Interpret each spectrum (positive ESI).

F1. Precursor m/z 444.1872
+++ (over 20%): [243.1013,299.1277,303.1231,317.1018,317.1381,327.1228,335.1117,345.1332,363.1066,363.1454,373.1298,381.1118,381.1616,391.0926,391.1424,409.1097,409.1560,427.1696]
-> C20H30NO10+; most likely C20H26O10 as [M+NH4]+. No structure assigned. Elutes at 3.8 min.
Peak formulas, by exact mass: 243.1013 C15H15O3+; 299.1277 C18H19O4+ (C2H11NO6 lost); 303.1231 C17H19O5+ (C3H11NO5 lost); 317.1018 C17H17O6+ (C3H13NO4 lost); 317.1381 C18H21O5+ (C2H9NO5 lost); 327.1228 C19H19O5+ (CH11NO5 lost); 335.1117 C17H19O7+ (C3H11NO3 lost); 345.1332 C19H21O6+ (CH9NO4 lost); 363.1066 C18H19O8+ (C2H11NO2 lost)

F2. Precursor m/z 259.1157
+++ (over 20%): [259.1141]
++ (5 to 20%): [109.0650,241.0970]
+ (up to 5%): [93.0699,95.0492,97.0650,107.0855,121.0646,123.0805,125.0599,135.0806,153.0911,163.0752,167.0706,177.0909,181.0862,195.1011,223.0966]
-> C10H20NaO6+; most likely C10H20O6 as [M+Na]+. No structure assigned. This ion alone may not settle the call. Elutes at 3.6 min.
Peak formulas, by exact mass: 93.0699 C7H9+ (C3H11NaO6 lost); 95.0492 C6H7O+ (C4H13NaO5 lost); 97.0650 C6H9O+ (C4H11NaO5 lost); 107.0855 C8H11+ (C2H9NaO6 lost); 109.0650 C7H9O+ (C3H11NaO5 lost); 121.0646 C8H9O+ (C2H11NaO5 lost); 125.0599 C7H9O2+ (C3H11NaO4 lost); 135.0806 C9H11O+ (CH9NaO5 lost); 153.0911 C9H13O2+ (CH7NaO4 lost); 163.0752 C10H11O2+ (H9NaO4 lost); 167.0706 C9H11O3+ (CH9NaO3 lost); 181.0862 C10H13O3+ (H7NaO3 lost); 259.1141 C10H20NaO6+ (precursor)

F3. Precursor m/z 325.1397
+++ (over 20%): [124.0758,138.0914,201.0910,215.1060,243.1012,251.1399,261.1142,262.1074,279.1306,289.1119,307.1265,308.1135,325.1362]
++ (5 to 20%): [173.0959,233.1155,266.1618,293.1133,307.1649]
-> Tentative composition C15H21N2O6+. Elutes at 3.6 min.
Peak formulas, by exact mass: 124.0758 C7H10NO+; 138.0914 C8H12NO+ (C7H9NO5 lost); 173.0959 C12H13O+ (C3H8N2O5 lost); 201.0910 C13H13O2+ (C2H8N2O4 lost); 215.1060 C14H15O2+ (CH6N2O4 lost); 251.1399 C13H19N2O3+ (C2H2O3 lost); 262.1074 C14H16NO4+ (CH5NO2 lost); 293.1133 C14H17N2O5+ (CH4O lost); 308.1135 C15H18NO6+ (NH3 lost); 325.1362 C15H21N2O6+ (precursor)

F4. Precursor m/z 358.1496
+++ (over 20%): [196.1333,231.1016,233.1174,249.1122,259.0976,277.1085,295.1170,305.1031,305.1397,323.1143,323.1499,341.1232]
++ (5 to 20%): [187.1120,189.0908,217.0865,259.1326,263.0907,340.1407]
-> Composition C16H24NO8+; not identified further. Elutes at 3.7 min.
Peak formulas, by exact mass: 187.1120 C13H15O+ (C3H9NO7 lost); 189.0908 C12H13O2+ (C4H11NO6 lost); 196.1333 C11H18NO2+ (C5H6O6 lost); 217.0865 C13H13O3+ (C3H11NO5 lost); 231.1016 C14H15O3+ (C2H9NO5 lost); 233.1174 C14H17O3+ (C2H7NO5 lost); 249.1122 C14H17O4+ (C2H7NO4 lost); 263.0907 C14H15O5+ (C2H9NO3 lost); 295.1170 C15H19O6+ (CH5NO2 lost); 341.1232 C16H21O8+ (NH3 lost)

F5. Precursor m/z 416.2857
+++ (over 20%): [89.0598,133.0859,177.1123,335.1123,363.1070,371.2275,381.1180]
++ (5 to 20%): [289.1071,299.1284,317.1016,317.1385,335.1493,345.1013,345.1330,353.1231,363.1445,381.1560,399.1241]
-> Tentative composition C18H42NO9+. A better scan would help confirm this. Elutes at 3.6 min.

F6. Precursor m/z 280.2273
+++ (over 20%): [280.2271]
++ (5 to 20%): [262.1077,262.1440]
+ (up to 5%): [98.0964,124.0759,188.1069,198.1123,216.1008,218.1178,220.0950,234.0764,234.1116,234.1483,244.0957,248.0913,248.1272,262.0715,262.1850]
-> Tentative composition C17H30NO2+. The call may need more than this one scan. Elutes at 3.8 min.

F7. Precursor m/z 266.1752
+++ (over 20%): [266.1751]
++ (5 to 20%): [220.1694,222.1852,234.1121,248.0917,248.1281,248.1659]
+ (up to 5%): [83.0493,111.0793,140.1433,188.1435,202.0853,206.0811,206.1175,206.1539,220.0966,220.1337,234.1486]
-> Tentative composition C15H24NO3+. Elutes at 3.7 min.
Peak formulas, by exact mass: 83.0493 C5H7O+ (C10H17NO2 lost); 140.1433 C9H18N+ (C6H6O3 lost); 188.1435 C13H18N+ (C2H6O3 lost); 206.1175 C12H16NO2+ (C3H8O lost); 206.1539 C13H20NO+ (C2H4O2 lost); 220.1337 C13H18NO2+ (C2H6O lost); 220.1694 C14H22NO+ (CH2O2 lost); 222.1852 C14H24NO+ (CO2 lost); 234.1486 C14H20NO2+ (CH4O lost); 266.1751 C15H24NO3+ (precursor)

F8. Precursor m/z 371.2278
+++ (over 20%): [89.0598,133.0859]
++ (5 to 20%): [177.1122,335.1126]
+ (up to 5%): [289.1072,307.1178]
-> [M+H]+ of C16H34O9; best candidate, uncertain: Octaethylene glycol, OCCOCCOCCOCCOCCOCCOCCOCCO. Elutes at 3.6 min.
Ranked candidates for C16H34O9 [M+H]+: 0.64 Octaethylene glycol, OCCOCCOCCOCCOCCOCCOCCOCCO; 0.36 other
Peak formulas, by exact mass: 89.0598 C4H9O2+; 133.0859 C6H13O3+; 177.1122 C8H17O4+ (C8H18O5 lost)

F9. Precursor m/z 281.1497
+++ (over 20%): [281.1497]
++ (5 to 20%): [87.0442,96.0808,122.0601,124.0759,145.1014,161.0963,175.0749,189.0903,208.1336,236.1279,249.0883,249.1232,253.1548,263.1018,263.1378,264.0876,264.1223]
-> Tentative composition C14H21N2O4+. A better scan would help confirm this. Elutes at 3.7 min.
Peak formulas, by exact mass: 87.0442 C4H7O2+ (C10H14N2O2 lost); 96.0808 C6H10N+ (C8H11NO4 lost); 122.0601 C7H8NO+ (C7H13NO3 lost); 124.0759 C7H10NO+ (C7H11NO3 lost); 145.1014 C11H13+ (C3H8N2O4 lost); 161.0963 C11H13O+ (C3H8N2O3 lost); 175.0749 C11H11O2+ (C3H10N2O2 lost); 189.0903 C12H13O2+ (C2H8N2O2 lost); 208.1336 C12H18NO2+ (C2H3NO2 lost); 236.1279 C13H18NO3+ (CH3NO lost); 249.1232 C13H17N2O3+ (CH4O lost); 253.1548 C13H21N2O3+ (CO lost); 264.1223 C14H18NO4+ (NH3 lost); 281.1497 C14H21N2O4+ (precursor)

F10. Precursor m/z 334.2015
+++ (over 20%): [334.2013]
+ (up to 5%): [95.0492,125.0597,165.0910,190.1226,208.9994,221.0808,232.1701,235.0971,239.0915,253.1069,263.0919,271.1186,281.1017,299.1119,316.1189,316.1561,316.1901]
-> C19H28NO4+; most likely C19H27NO4 as [M+H]+. No structure assigned. Elutes at 3.6 min.
Ranked candidates for C19H27NO4 [M+H]+: 0.09 Drotebanol, COc1ccc2c(c1OC)C13CCN(C)C(C2)C1(O)CCC(O)C3; 0.04 C=C1CC(O)C2C(OC(=O)C2N2CCCCC2)C2C(C)C(=O)CC12; 0.87 other
Peak formulas, by exact mass: 95.0492 C6H7O+; 125.0597 C7H9O2+; 165.0910 C10H13O2+ (C9H15NO2 lost); 190.1226 C12H16NO+ (C7H12O3 lost); 221.0808 C12H13O4+ (C7H15N lost); 232.1701 C15H22NO+ (C4H6O3 lost); 235.0971 C13H15O4+ (C6H13N lost); 316.1901 C19H26NO3+ (H2O lost); 334.2013 C19H28NO4+ (precursor)

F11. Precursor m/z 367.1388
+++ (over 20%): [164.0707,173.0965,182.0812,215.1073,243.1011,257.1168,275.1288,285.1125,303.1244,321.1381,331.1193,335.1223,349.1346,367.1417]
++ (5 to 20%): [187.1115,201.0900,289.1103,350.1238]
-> No annotation. Elutes at 3.8 min.

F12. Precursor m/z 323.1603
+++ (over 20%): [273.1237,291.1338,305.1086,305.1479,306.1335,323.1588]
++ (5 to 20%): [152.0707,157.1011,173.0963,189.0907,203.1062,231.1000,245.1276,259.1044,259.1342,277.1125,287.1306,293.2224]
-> Tentative composition C16H23N2O5+. Elutes at 3.8 min.
Peak formulas, by exact mass: 152.0707 C8H10NO2+ (C8H13NO3 lost); 157.1011 C12H13+ (C4H10N2O5 lost); 173.0963 C12H13O+ (C4H10N2O4 lost); 189.0907 C12H13O2+ (C4H10N2O3 lost); 203.1062 C13H15O2+ (C3H8N2O3 lost); 245.1276 C14H17N2O2+ (C2H6O3 lost); 273.1237 C15H17N2O3+ (CH6O2 lost); 291.1338 C15H19N2O4+ (CH4O lost); 306.1335 C16H20NO5+ (NH3 lost); 323.1588 C16H23N2O5+ (precursor)

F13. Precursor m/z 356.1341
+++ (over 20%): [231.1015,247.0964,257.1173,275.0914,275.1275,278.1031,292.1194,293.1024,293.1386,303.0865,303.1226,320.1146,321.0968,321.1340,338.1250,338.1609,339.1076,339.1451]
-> Composition C16H22NO8+; not identified further. Elutes at 3.8 min.

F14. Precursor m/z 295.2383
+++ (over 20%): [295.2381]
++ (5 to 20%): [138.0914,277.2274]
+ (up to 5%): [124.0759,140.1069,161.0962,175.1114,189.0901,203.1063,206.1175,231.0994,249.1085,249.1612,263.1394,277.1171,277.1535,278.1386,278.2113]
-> Tentative composition C17H31N2O2+. Elutes at 3.7 min.
Peak formulas, by exact mass: 124.0759 C7H10NO+ (C10H21NO lost); 138.0914 C8H12NO+ (C9H19NO lost); 140.1069 C8H14NO+ (C9H17NO lost); 161.0962 C11H13O+ (C6H18N2O lost); 277.2274 C17H29N2O+ (H2O lost); 278.2113 C17H28NO2+ (NH3 lost); 295.2381 C17H31N2O2+ (precursor)

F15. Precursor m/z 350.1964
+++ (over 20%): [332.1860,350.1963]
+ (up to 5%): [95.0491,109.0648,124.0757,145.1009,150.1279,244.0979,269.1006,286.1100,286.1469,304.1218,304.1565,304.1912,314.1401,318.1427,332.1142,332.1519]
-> Tentative composition C19H28NO5+. A better scan would help confirm this. Elutes at 3.7 min.
Peak formulas, by exact mass: 95.0491 C6H7O+; 109.0648 C7H9O+; 124.0757 C7H10NO+; 145.1009 C11H13+; 150.1279 C10H16N+; 304.1912 C18H26NO3+ (CH2O2 lost); 332.1860 C19H26NO4+ (H2O lost); 350.1963 C19H28NO5+ (precursor)

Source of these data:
Source given for the study: environmental samples
Mass spectrometer: Q Exactive
Preparation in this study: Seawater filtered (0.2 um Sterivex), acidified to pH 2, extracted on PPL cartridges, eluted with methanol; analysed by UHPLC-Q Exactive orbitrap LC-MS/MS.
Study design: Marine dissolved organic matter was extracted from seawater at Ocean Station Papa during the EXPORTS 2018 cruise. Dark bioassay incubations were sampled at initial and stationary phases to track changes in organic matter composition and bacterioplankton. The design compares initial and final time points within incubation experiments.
Sample: time: initial; setting: dark incubation experiment; extract: PPL solid-phase extraction, methanol eluate; material: seawater dissolved organic matter extract
Project: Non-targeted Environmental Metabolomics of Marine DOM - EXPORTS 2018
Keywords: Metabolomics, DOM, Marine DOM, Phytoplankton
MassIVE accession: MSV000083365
